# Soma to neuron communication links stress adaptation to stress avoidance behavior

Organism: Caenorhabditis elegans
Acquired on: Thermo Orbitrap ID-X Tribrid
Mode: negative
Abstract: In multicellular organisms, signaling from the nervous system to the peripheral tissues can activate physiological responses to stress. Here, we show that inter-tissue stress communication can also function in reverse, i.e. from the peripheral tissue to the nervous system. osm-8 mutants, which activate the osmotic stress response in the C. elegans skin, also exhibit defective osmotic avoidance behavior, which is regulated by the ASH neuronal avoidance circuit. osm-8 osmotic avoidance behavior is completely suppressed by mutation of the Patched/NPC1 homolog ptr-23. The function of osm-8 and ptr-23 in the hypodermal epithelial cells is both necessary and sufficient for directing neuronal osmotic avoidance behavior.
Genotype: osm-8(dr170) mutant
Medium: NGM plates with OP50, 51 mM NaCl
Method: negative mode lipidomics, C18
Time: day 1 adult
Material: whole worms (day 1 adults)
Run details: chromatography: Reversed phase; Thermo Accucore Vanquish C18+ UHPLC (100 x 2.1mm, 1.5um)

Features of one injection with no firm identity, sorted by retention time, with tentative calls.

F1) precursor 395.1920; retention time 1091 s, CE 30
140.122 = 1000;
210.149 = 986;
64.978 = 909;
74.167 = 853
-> Ion formula probably C17H31O10-. Another ion of the same compound would help confirm this. Much of the strong signal is not assigned to this ion. The spectrum may be mixed.

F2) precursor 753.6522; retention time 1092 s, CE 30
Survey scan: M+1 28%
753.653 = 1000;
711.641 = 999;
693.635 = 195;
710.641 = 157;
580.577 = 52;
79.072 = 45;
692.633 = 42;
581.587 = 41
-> Ion formula probably C46H87O7-. What was isolated is the M+2 isotope of that ion.

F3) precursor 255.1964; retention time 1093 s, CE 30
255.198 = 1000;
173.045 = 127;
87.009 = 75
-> Ion formula probably C15H27O3-. The spectrum may be mixed.

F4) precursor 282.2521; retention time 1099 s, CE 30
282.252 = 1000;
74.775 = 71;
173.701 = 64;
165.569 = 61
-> Ion formula probably C18H33O2-. What was isolated is the M+1 isotope of that ion.

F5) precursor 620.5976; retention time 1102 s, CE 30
620.601 = 1000 [C40H78NO3- precursor];
378.375 = 891 [C25H48NO-];
335.332 = 349 [C23H43O-];
223.208 = 344 [C15H27O-];
100.934 = 216;
394.372 = 206;
249.221 = 186;
388.008 = 177
-> Likely the lipid Cer 40:1;O2 (C40H79NO3, [M-H]-). The spectrum may be mixed.

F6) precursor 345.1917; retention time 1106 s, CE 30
59.014 = 1000 [C2H3O2-];
87.009 = 261 [C3H3O3-];
265.710 = 155;
120.895 = 148;
150.999 = 142
-> Ion formula probably C17H29O7-. The spectrum may be mixed.

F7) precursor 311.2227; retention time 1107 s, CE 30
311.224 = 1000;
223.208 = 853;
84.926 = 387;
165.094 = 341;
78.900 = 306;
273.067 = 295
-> The ion is C18H31O4-. A better scan would help confirm this. The spectrum may be mixed.

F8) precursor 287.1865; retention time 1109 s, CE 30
59.014 = 1000 [C2H3O2-];
227.973 = 151;
203.973 = 125;
185.964 = 48;
228.981 = 25;
73.030 = 22;
219.123 = 21
-> Ion formula probably C15H27O5-. Another ion of the same compound would help confirm this. The spectrum may be mixed.

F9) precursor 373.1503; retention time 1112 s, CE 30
59.014 = 1000 [C2H3O2-];
61.989 = 363;
313.166 = 267;
87.009 = 247 [C3H3O3-]
-> Ion formula probably C17H25O9-. The spectrum may be mixed.

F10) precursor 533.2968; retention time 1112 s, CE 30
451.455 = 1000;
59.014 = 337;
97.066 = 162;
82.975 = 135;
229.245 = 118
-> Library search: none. Formula: undetermined. The spectrum may be mixed.

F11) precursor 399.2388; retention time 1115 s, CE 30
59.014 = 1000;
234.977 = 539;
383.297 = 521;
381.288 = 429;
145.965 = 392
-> Ion formula probably C21H35O7-. A better scan would help confirm this. Much of the strong signal is not assigned to this ion. The spectrum may be mixed.

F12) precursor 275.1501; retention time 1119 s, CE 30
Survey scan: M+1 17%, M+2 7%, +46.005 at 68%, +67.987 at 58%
59.014 = 1000 [C2H3O2-];
275.151 = 857 [C13H23O6- precursor];
172.918 = 475;
176.916 = 369
-> Ion formula probably C13H23O6-.

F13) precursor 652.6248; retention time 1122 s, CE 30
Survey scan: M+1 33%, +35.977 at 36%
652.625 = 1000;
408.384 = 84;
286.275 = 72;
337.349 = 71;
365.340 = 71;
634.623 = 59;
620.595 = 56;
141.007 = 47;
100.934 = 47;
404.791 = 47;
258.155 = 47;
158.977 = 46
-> Ion formula probably C41H82NO4-.

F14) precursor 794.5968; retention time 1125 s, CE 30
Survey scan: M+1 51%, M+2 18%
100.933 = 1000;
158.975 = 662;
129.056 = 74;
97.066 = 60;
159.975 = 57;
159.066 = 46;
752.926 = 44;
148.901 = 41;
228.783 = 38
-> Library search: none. Formula: undetermined.

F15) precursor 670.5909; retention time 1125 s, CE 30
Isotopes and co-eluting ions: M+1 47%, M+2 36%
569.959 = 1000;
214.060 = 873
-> Ion formula probably C41H81ClNO3-. Another ion of the same compound would help confirm this. Much of the strong signal is not assigned to this ion.

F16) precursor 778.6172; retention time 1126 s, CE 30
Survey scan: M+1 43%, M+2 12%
112.985 = 1000 [C2F3O2-];
412.771 = 97;
146.571 = 77;
418.857 = 71
-> Likely the lipid Cer 42:1;O3 (C42H83NO4, [M+CF3COO]-). Another ion of the same compound would help confirm this.

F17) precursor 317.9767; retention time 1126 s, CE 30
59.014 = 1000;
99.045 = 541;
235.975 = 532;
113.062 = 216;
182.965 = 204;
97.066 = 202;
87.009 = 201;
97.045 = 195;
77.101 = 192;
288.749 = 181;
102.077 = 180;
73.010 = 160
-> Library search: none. Formula: undetermined. The spectrum may be mixed.

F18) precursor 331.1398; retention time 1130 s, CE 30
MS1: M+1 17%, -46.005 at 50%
59.014 = 1000 [C2H3O2-];
271.118 = 133 [C13H19O6-];
105.717 = 107;
109.828 = 92;
61.744 = 90
-> The ion is C15H23O8-.

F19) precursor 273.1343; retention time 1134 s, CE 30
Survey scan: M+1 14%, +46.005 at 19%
273.134 = 1000 [C13H21O6- precursor];
59.014 = 891 [C2H3O2-];
213.077 = 756 [C10H13O5-];
87.009 = 436 [C3H3O3-];
240.873 = 256;
261.901 = 234;
265.951 = 193;
78.026 = 190
-> Ion formula probably C13H21O6-.

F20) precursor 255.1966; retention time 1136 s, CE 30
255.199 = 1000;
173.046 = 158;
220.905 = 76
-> Ion formula probably C15H27O3-. A better scan would help confirm this. The spectrum may be mixed.

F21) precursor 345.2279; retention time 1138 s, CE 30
59.014 = 1000 [C2H3O2-];
87.009 = 451 [C3H3O3-];
57.035 = 274 [C3H5O-];
73.922 = 194
-> Ion formula probably C18H33O6-. The spectrum may be mixed.

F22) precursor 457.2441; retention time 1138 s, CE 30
59.014 = 1000 [C2H3O2-];
165.161 = 350;
149.023 = 342;
294.894 = 331;
151.003 = 323
-> Ion formula probably C23H37O9-. Another ion of the same compound would help confirm this. The spectrum may be mixed.
